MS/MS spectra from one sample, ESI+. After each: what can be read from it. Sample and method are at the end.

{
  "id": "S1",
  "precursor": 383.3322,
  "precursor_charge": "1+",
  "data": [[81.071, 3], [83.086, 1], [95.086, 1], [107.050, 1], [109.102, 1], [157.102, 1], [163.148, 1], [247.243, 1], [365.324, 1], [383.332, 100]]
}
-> [M+H]+ of C27H42O; best candidate, uncertain: 3,5-cholestadien-7-one, CC(C)CCCC(C)C1CCC2C3C(=O)C=C4C=CCCC4(C)C3CCC12C. Likely class: Steroids and steroid derivatives. Estimated probability 0.51. Eluted at 10.8 min. Energy setting: 25.
Fragment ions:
  81.071 C6H9+
  83.086 C6H11+
  95.086 C7H11+
  107.050 C7H7O+
  109.102 C8H13+
  157.102 C12H13+
  365.324 C27H41+ (H2O lost)
  383.332 precursor
Structure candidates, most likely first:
  3,5-cholestadien-7-one, CC(C)CCCC(C)C1CCC2C3C(=O)C=C4C=CCCC4(C)C3CCC12C as [M+H]+: 0.51
  CC(C)CCCC(C)C1CCC2C3=CC=C4CC(=O)CCC4(C)C3CCC21C as [M+H]+: 0.13
  7-Oxocholesterol, CC(C)CCCC(C)C1CCC2C3C(=O)C=C4CC(O)CCC4(C)C3CCC12C as [M+H-H2O]+: 0.04
  CC(C)CCCC(C)C1CCC2C3C(C=O)=C4C=CCCC4(C)C3CCC12C as [M+H]+: 0.04
  other: 0.28

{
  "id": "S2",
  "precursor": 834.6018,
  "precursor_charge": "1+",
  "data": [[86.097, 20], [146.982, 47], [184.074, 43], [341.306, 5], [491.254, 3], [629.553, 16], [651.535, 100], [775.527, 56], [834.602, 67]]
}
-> Ion formula probably C46H86NNaO8P+. Estimated probability 0.59. Eluted at 10.9 min. Energy setting: 25.
Fragment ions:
  86.097 C5H12N+
  146.982 C2H5NaO4P+
  834.602 precursor

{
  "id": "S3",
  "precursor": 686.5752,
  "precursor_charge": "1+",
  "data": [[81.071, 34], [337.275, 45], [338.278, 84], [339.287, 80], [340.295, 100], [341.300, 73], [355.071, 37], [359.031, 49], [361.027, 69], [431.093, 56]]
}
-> Composition C43H76NO5+; not identified further. This scan alone may not settle the call. Eluted at 10.9 min. Energy setting: 25.

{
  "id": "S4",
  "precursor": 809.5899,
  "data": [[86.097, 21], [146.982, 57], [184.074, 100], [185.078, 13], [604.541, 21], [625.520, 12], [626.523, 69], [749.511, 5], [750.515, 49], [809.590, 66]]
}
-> Ion formula probably C44H84NNaO8P+. The selected precursor is its M+1 isotope peak. Estimated probability 0.74. Eluted at 10.9 min. Energy setting: 25.

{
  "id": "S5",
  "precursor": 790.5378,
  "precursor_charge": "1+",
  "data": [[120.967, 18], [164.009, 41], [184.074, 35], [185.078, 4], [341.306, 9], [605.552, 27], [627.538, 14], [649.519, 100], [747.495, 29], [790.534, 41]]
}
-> Ion formula probably C43H78NNaO8P+. This scan alone may not settle the call. Estimated probability 0.80. Eluted at 10.9 min. Energy setting: 25.
Fragment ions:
  164.009 C2H8NNaO4P+
  341.306 C21H41O3+
  605.552 C37H74NaO4+
  649.519 C41H70NaO4+
  790.534 precursor

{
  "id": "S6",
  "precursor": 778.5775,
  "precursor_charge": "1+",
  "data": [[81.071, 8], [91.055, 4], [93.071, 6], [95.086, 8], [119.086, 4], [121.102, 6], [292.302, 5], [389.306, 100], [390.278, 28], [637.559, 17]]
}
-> Composition C45H81NO7P+; not identified further. Eluted at 10.9 min. Energy setting: 25.

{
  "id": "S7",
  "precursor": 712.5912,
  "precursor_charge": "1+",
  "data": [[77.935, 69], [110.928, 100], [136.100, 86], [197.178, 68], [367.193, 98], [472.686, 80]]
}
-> Composition C45H78NO5+; not identified further. This scan alone may not settle the call. Some main peaks are unassigned, so the spectrum may be mixed. Eluted at 10.9 min. Energy setting: 25.

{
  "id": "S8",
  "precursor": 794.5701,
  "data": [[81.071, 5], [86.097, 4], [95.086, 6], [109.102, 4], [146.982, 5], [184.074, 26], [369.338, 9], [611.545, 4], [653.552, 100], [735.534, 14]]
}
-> Composition C45H81NO8P+; not identified further. Eluted at 10.9 min. Energy setting: 25.

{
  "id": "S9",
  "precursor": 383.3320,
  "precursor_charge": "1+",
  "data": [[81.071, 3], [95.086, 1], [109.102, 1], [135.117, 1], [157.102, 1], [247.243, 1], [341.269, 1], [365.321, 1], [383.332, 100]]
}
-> By mass alone: 135.117 C10H15+, 109.102 C8H13+, 95.086 C7H11+, 81.071 C6H9+. Eluted at 11.0 min. Energy setting: 25.

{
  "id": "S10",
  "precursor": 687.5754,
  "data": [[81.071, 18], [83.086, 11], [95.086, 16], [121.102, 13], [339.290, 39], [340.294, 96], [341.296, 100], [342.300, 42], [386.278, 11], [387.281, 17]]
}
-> Composition C43H76NO5+; not identified further. The selected precursor is its M+1 isotope peak. Estimated probability 0.93. Eluted at 11.0 min. Energy setting: 25.

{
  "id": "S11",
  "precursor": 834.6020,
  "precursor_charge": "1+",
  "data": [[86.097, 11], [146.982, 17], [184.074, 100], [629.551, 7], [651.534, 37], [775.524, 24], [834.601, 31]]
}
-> Probably PC 40:6, C48H84NO8P, as [M+H]+. This scan alone may not settle the call. Estimated probability 0.90. Eluted at 11.0 min. Energy setting: 25.
Fragment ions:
  86.097 C5H12N+
  184.074 C5H15NO4P+
  834.601 precursor

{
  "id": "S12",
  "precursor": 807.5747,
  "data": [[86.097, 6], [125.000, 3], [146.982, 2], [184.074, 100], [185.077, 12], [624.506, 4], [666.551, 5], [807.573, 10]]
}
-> Probably PC 38:6, C46H80NO8P, as [M+H]+. The selected precursor is its M+1 isotope peak. Estimated probability 0.88. Eluted at 11.0 min. Energy setting: 25.

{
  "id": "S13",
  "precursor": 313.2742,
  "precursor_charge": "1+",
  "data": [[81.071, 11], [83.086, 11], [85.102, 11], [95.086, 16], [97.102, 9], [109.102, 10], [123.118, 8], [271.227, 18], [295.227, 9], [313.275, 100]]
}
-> Composition C19H37O3+; not identified further. Possibly formed in the source. Estimated probability 0.99. Eluted at 11.0 min. Energy setting: 25.
Fragment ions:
  81.071 C6H9+
  83.086 C6H11+
  85.102 C6H13+
  95.086 C7H11+
  97.102 C7H13+
  109.102 C8H13+
  123.118 C9H15+
  313.275 precursor

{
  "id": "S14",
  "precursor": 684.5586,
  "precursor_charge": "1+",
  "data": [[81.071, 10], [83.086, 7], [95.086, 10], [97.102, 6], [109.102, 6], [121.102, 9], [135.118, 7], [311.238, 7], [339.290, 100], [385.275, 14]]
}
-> Composition C43H74NO5+; not identified further. Eluted at 11.0 min. Energy setting: 25.

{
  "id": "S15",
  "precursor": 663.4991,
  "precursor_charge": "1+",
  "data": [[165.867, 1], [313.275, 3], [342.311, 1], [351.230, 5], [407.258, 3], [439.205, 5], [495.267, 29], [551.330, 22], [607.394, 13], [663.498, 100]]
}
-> Ion formula probably C41H68NaO5+. This scan alone may not settle the call. Eluted at 11.0 min. Energy setting: 25.

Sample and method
Mass spectrometer: Thermo Q Exactive Plus Orbitrap
Study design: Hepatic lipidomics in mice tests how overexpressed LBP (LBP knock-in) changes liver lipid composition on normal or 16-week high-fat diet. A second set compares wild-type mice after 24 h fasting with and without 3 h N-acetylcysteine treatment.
Run type: pooled QC
Method: positive mode, reversed phase C18
Run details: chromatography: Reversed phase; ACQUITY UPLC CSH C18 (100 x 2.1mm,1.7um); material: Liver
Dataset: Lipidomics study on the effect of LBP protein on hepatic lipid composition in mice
